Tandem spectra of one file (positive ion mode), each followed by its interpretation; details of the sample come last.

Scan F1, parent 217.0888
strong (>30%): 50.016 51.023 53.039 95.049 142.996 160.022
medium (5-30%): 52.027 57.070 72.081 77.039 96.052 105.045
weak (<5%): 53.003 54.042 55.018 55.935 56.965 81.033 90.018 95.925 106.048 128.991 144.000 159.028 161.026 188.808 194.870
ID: Formula candidates: C10H17O3S+ (54% of fragment height). By mass alone: 95.049 C6H7O+, 57.070 C4H9+, 53.039 C4H5+, 51.023 C4H3+. It comes off at 135 s.

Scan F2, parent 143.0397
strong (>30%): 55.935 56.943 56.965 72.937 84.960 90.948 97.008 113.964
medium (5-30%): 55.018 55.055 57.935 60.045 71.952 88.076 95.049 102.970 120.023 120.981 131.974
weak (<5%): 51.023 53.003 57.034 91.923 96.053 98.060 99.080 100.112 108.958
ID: By mass alone: 95.049 C6H7O+. It comes off at 136 s.

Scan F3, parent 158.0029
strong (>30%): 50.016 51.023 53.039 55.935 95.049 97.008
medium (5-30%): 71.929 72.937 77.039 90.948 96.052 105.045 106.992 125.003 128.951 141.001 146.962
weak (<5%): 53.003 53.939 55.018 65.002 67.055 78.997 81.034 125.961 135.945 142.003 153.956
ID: Not annotated. It comes off at 137 s.

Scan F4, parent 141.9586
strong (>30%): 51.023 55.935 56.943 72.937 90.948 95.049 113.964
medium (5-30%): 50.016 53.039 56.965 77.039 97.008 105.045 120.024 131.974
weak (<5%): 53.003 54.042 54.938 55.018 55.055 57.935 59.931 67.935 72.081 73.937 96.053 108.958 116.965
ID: Likely iron adduct ion: FeC3H4NO2+. (p = 0.97). It comes off at 137 s.

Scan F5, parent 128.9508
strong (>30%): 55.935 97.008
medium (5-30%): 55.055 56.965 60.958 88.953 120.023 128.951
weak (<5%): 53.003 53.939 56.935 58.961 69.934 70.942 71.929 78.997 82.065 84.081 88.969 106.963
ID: Likely iron adduct ion: FeC2H3NO2+. (p = 0.97). It comes off at 138 s.

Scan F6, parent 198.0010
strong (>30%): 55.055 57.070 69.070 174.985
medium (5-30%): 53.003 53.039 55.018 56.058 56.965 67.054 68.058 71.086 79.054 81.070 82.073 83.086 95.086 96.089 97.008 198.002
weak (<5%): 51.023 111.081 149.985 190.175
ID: No annotation. It comes off at 138 s.

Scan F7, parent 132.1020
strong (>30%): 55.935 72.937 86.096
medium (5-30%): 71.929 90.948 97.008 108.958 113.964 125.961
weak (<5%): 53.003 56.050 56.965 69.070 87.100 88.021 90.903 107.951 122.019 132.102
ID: [M+H]+ of C6H13NO2; a weak lead is Isoleucine, CCC(C)C(N)C(=O)O or something close to it. Much of the strong signal is not assigned to this ion. It comes off at 139 s.

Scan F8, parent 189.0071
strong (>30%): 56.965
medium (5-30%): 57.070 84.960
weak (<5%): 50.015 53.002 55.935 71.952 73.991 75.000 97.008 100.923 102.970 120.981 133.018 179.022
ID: Likely calcium adduct ion: CaC5H9O5+. (p = 0.65). It comes off at 139 s.

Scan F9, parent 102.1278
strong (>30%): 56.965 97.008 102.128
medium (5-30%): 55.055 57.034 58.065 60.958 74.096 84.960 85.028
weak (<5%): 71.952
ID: Ion C6H16N+, likely [M+H]+ of C6H15N; structure open. Much of the strong signal is not assigned to this ion. It comes off at 139 s.

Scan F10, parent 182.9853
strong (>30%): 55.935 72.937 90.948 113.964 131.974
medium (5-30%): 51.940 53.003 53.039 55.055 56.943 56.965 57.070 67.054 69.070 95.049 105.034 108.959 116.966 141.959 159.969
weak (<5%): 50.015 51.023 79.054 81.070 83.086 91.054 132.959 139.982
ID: Reads as inorganic or metal-containing ion. (p = 0.80). It comes off at 139 s.

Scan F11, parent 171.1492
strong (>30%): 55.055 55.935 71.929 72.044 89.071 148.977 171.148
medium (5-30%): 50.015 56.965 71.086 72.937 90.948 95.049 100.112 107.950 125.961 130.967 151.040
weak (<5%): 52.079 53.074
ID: Ion C9H19N2O+, likely [M+H]+ of C9H18N2O; structure open. It comes off at 139 s.

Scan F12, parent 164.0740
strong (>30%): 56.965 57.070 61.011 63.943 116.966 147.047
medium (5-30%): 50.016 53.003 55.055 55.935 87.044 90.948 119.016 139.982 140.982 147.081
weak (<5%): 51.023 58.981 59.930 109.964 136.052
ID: Best ion formula, uncertain: C6H14NO2S+. The call may need more than this one scan. Much of the strong signal is not assigned to this ion. It comes off at 140 s.

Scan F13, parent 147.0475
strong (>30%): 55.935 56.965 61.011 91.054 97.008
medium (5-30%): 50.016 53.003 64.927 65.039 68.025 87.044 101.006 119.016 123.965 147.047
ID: Best ion formula, uncertain: C6H11O2S+. The call may need more than this one scan. Much of the strong signal is not assigned to this ion. It comes off at 140 s.

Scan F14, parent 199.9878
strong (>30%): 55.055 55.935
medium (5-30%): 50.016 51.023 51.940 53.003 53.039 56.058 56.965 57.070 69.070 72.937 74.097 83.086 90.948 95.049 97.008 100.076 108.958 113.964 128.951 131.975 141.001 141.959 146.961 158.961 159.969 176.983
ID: Likely iron adduct ion: FeC5H8N2O3+. (p = 0.50). It comes off at 140 s.

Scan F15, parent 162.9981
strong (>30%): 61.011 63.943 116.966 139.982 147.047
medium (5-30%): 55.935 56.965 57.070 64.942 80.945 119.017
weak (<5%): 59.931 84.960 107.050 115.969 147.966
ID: Reads as inorganic or metal-containing ion. (p = 0.80). It comes off at 141 s.

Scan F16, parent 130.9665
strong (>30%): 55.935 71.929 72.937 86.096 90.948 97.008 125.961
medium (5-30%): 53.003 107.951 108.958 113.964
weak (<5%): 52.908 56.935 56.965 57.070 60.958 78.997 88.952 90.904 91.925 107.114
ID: Reads as inorganic or metal-containing ion. (p = 0.80). It comes off at 141 s.

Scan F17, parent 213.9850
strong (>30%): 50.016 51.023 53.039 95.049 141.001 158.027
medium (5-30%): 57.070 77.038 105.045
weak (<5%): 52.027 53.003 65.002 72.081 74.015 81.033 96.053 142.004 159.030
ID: Unassigned. It comes off at 142 s.

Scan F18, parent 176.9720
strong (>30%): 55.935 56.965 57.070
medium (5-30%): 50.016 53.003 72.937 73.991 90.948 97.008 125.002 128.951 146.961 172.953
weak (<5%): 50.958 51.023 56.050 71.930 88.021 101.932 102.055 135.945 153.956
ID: Reads as inorganic or metal-containing ion. (p = 0.80). It comes off at 142 s.

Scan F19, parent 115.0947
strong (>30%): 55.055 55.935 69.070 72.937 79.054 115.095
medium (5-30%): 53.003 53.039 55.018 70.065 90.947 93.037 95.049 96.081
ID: [M+H]+ of C6H11NO; best candidate, uncertain: Caprolactam, OC1=NCCCCC1. What was isolated is the M+1 isotope of that ion. (p = 0.67). It comes off at 142 s.

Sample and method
Organism or sample type: Homo sapiens
Instrument: Q Exactive
Clinical group: first episode psychosis
Material: plasma
Project: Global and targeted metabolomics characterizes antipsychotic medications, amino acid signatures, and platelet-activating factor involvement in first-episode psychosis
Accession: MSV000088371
